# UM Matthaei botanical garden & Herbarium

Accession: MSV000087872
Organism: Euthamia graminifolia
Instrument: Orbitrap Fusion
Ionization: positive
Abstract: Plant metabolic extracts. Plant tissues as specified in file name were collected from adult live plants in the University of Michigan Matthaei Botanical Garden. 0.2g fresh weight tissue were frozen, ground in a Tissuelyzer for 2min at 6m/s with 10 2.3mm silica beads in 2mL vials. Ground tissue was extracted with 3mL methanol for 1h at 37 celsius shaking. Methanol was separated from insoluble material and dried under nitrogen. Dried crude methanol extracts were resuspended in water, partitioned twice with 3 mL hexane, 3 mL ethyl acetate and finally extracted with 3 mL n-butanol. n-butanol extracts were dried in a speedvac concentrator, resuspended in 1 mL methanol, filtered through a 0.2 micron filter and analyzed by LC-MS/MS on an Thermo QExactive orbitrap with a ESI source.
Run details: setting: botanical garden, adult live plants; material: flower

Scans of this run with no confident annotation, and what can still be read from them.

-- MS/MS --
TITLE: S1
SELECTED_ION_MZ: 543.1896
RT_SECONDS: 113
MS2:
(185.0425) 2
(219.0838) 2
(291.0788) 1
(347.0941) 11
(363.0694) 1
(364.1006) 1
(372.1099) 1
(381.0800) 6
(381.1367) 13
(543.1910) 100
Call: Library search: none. No confident formula. Precursor loses C6H10O5 to 381.1367, C12H20O10 to 219.0838.

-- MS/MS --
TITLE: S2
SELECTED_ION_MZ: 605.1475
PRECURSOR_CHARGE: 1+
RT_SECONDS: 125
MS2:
(353.0845) 7 (C14H18NaO9+)
(425.1064) 35 (C17H22NaO11+ (C9H8O4 lost))
(443.1163) 46 (C17H24NaO12+ (C9H6O3 lost))
(451.0844) 9 (C18H20NaO12+ (C8H10O3 lost))
(485.1051) 8 (C22H22NaO11+ (C4H8O4 lost))
(515.1155) 9 (C23H24NaO12+ (C3H6O3 lost))
(551.1172) 12
(569.1268) 23
(587.1371) 47 (C26H28NaO14+ (H2O lost))
(605.1480) 100 (C26H30NaO15+ precursor)
Call: [M+Na]+ of C26H30O15; a weak lead is O=C(CC(=O)c1c(O)c(C2OCC(O)C(O)C2O)c(O)c(C2OC(CO)C(O)C(O)C2O)c1O)c1ccc(O)cc1 or something close to it.
Ranked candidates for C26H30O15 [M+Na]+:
- O=C(CC(=O)c1c(O)c(C2OCC(O)C(O)C2O)c(O)c(C2OC(CO)C(O)C(O)C2O)c1O)c1ccc(O)cc1: 0.37
- other: 0.63

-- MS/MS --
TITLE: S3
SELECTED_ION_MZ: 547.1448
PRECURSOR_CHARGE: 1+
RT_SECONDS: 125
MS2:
(121.0287) 100 (C7H5O2+)
(333.0606) 61 (C16H13O8+)
(363.0709) 65 (C17H15O9+ (C9H12O4 lost))
(379.0808) 96 (C21H15O7+ (C5H12O6 lost))
(393.0819) 94 (C18H17O10+ (C8H10O3 lost))
(409.0914) 60 (C22H17O8+ (C4H10O5 lost))
(411.0915) 65 (C18H19O11+ (C8H8O2 lost))
(433.0920) 69 (C24H17O8+ (C2H10O5 lost))
(481.1115) 74
(511.1244) 58 (C26H23O11+ (2 H2O lost))
Call: [M+H-H2O]+ of C26H28O14; a weak lead is Schaftoside, O=c1cc(-c2ccc(O)cc2)oc2c(C3OCC(O)C(O)C3O)c(O)c(C3OC(CO)C(O)C(O)C3O)c(O)c12 or something close to it.
Ranked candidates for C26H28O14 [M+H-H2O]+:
- Schaftoside, O=c1cc(-c2ccc(O)cc2)oc2c(C3OCC(O)C(O)C3O)c(O)c(C3OC(CO)C(O)C(O)C3O)c(O)c12: 0.13
- Isoschaftoside, O=c1cc(-c2ccc(O)cc2)oc2c(C3OC(CO)C(O)C(O)C3O)c(O)c(C3OCC(O)C(O)C3O)c(O)c12: 0.07
- other: 0.80

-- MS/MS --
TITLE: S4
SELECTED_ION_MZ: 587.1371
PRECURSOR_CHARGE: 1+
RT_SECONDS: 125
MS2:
(437.0856) 10
(467.0952) 21 (C22H20NaO10+ (C4H8O4 lost))
(479.0947) 22 (C23H20NaO10+ (C3H8O4 lost))
(497.1057) 22 (C23H22NaO11+ (C3H6O3 lost))
(509.1082) 16 (C26H21O11+ (H7NaO3 lost))
(527.1180) 19
(533.1059) 11
(551.1180) 32
(569.1273) 100 (C26H26NaO13+ (H2O lost))
(587.1379) 81 (C26H28NaO14+ precursor)
Call: Tentatively Schaftoside, O=c1cc(-c2ccc(O)cc2)oc2c(C3OCC(O)C(O)C3O)c(O)c(C3OC(CO)C(O)C(O)C3O)c(O)c12 (C26H28O14, [M+Na]+). Likely class: Flavonoids.
Ranked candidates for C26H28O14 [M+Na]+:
- Schaftoside, O=c1cc(-c2ccc(O)cc2)oc2c(C3OCC(O)C(O)C3O)c(O)c(C3OC(CO)C(O)C(O)C3O)c(O)c12: 0.62
- Isoschaftoside, O=c1cc(-c2ccc(O)cc2)oc2c(C3OC(CO)C(O)C(O)C3O)c(O)c(C3OCC(O)C(O)C3O)c(O)c12: 0.11
- COc1ccc(-c2cc(=O)c3c(O)c(C4OCC(O)C(O)C4O)c(O)c(C4OCC(O)C(O)C4O)c3o2)cc1O: 0.03
- other: 0.24

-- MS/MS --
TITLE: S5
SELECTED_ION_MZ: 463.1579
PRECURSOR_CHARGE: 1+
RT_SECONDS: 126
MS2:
(121.0285) 24 (C7H5O2+)
(163.0396) 6 (C9H7O3+)
(205.0473) 15 (C9H10NaO4+)
(207.0280) 4
(247.0598) 5 (C13H11O5+)
(261.0381) 10 (C11H10NaO6+)
(266.0753) 8
(291.0499) 19 (C14H11O7+ (C7H17NaO3 lost))
(309.0609) 14 (C14H13O8+ (C7H15NaO2 lost))
(463.1576) 100 (C21H28NaO10+ precursor)
Call: Tentatively COc1cc(C(O)C(CO)Oc2c(OC)cc(C(O)C(O)CO)cc2OC)ccc1O (C21H28O10, [M+Na]+).
Ranked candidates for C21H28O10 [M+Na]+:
- COc1cc(C(O)C(CO)Oc2c(OC)cc(C(O)C(O)CO)cc2OC)ccc1O: 0.51
- other: 0.49

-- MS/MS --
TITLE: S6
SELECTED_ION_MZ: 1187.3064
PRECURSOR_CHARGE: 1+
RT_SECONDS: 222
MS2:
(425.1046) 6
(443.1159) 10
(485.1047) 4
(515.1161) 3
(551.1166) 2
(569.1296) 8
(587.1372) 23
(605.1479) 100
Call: Tentative composition C52H60NaO30+. Some main peaks are unassigned, so the spectrum may be mixed.

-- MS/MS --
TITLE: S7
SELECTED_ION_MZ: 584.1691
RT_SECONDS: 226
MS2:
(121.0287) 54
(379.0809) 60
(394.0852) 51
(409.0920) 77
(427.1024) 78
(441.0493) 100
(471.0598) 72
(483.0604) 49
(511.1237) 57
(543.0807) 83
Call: Ion formula C26H31O15+; adduct and structure open. What was isolated is the M+1 isotope of that ion.

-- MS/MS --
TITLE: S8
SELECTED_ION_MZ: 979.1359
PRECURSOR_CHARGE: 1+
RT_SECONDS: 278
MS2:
(163.0390) 18 (C9H7O3+)
(199.0219) 7 (C6H8NaO6+)
(303.0492) 3
(325.0319) 100 (C15H10NaO7+)
(419.0740) 3
(421.0555) 23 (C22H13O9+)
(463.0669) 15 (C24H15O10+)
(501.0643) 64 (C21H18NaO13+)
(627.0637) 2
Call: Tentative composition C42H36NaO26+. Likely class: Tannins.
